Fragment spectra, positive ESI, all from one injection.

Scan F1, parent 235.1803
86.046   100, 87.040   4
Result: Tentative composition C14H23N2O+. Confidence 0.65. It comes off at 7.6 min. Energy setting: 35.

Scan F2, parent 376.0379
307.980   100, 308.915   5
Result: Tentative composition C15H17Cl3N3O2+. This scan alone may not settle the call. It comes off at 7.5 min. Energy setting: 35.

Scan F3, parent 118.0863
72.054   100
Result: Tentative composition C5H12NO2+. This scan alone may not settle the call. Some main peaks are unassigned, so the spectrum may be mixed. It comes off at 7.6 min. Energy setting: 35.

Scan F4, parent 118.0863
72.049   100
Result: Tentative composition C5H12NO2+. This scan alone may not settle the call. Some main peaks are unassigned, so the spectrum may be mixed. It comes off at 7.5 min. Energy setting: 35.

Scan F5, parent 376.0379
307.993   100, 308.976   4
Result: Tentative composition C15H17Cl3N3O2+. This scan alone may not settle the call. Some main peaks are unassigned, so the spectrum may be mixed. It comes off at 7.5 min. Energy setting: 35.

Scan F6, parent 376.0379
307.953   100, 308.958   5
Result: Tentative composition C15H17Cl3N3O2+. Some main peaks are unassigned, so the spectrum may be mixed. It comes off at 7.4 min. Energy setting: 35.

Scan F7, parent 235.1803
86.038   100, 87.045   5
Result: Tentative composition C14H23N2O+. Some main peaks are unassigned, so the spectrum may be mixed. It comes off at 7.3 min. Energy setting: 35.

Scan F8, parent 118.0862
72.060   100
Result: Composition C5H12NO2+; not identified further. This scan alone may not settle the call. Some main peaks are unassigned, so the spectrum may be mixed. It comes off at 7.3 min. Energy setting: 35.

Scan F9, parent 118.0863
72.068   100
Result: Tentative composition C5H12NO2+. This scan alone may not settle the call. Some main peaks are unassigned, so the spectrum may be mixed. It comes off at 7.5 min. Energy setting: 35.

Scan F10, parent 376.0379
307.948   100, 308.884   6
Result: Tentative composition C15H17Cl3N3O2+. This scan alone may not settle the call. Some main peaks are unassigned, so the spectrum may be mixed. It comes off at 7.4 min. Energy setting: 35.

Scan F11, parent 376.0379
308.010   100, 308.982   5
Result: Tentatively Prochloraz, CCCN(CCOc1c(Cl)cc(Cl)cc1Cl)C(=O)n1ccnc1 (C15H16Cl3N3O2, [M+H]+). This scan alone may not settle the call. Confidence 0.69. It comes off at 7.5 min. Energy setting: 35.
Assigned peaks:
  m/z 308.010 C11H13Cl3N3O+ (C4H4O lost)
Ranked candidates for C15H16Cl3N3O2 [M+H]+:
  Prochloraz, CCCN(CCOc1c(Cl)cc(Cl)cc1Cl)C(=O)n1ccnc1 (0.69)
  not listed (0.31)

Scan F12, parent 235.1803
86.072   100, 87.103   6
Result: Tentative composition C14H23N2O+. Confidence 0.61. It comes off at 7.4 min. Energy setting: 35.

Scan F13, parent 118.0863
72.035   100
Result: Tentative composition C5H12NO2+. This scan alone may not settle the call. Some main peaks are unassigned, so the spectrum may be mixed. It comes off at 7.4 min. Energy setting: 35.

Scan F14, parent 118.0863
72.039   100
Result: Composition C5H12NO2+; not identified further. This scan alone may not settle the call. Some main peaks are unassigned, so the spectrum may be mixed. It comes off at 7.4 min. Energy setting: 35.

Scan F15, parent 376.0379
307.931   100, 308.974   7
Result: Tentative composition C15H17Cl3N3O2+. This scan alone may not settle the call. Some main peaks are unassigned, so the spectrum may be mixed. It comes off at 7.5 min. Energy setting: 35.

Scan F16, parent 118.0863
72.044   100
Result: Composition C5H12NO2+; not identified further. Confidence 0.96. It comes off at 7.4 min. Energy setting: 35.
Assigned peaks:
  m/z 72.044 C3H6NO+ (C2H6O lost)

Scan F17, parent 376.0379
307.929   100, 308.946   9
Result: Tentative composition C15H17Cl3N3O2+. This scan alone may not settle the call. Some main peaks are unassigned, so the spectrum may be mixed. It comes off at 7.3 min. Energy setting: 35.

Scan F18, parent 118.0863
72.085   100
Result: Tentative composition C5H12NO2+. This scan alone may not settle the call. Some main peaks are unassigned, so the spectrum may be mixed. It comes off at 7.5 min. Energy setting: 35.

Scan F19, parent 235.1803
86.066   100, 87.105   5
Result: Tentative composition C14H23N2O+. Some main peaks are unassigned, so the spectrum may be mixed. It comes off at 7.3 min. Energy setting: 35.

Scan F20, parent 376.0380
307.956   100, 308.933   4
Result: Tentative composition C15H17Cl3N3O2+. This scan alone may not settle the call. Some main peaks are unassigned, so the spectrum may be mixed. It comes off at 7.4 min. Energy setting: 35.

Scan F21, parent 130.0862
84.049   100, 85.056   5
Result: Tentative composition C6H12NO2+. Some main peaks are unassigned, so the spectrum may be mixed. It comes off at 7.3 min. Energy setting: 35.

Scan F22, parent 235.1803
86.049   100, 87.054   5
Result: Tentative composition C14H23N2O+. Some main peaks are unassigned, so the spectrum may be mixed. It comes off at 7.3 min. Energy setting: 35.

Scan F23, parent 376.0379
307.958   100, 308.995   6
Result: Tentative composition C15H17Cl3N3O2+. This scan alone may not settle the call. Some main peaks are unassigned, so the spectrum may be mixed. It comes off at 7.4 min. Energy setting: 35.

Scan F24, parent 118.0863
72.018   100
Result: Tentative composition C5H12NO2+. This scan alone may not settle the call. Some main peaks are unassigned, so the spectrum may be mixed. It comes off at 7.4 min. Energy setting: 35.

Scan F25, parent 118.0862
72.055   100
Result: Tentative composition C5H12NO2+. This scan alone may not settle the call. Some main peaks are unassigned, so the spectrum may be mixed. It comes off at 7.3 min. Energy setting: 35.

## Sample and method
Study organism: Cucurbita maxima
MS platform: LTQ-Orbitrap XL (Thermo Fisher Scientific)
Run details: tissue: fruit; treatment: raw; organism: Cucurbita maxima
Project: LC-MS analysis of boiled squash
Accession: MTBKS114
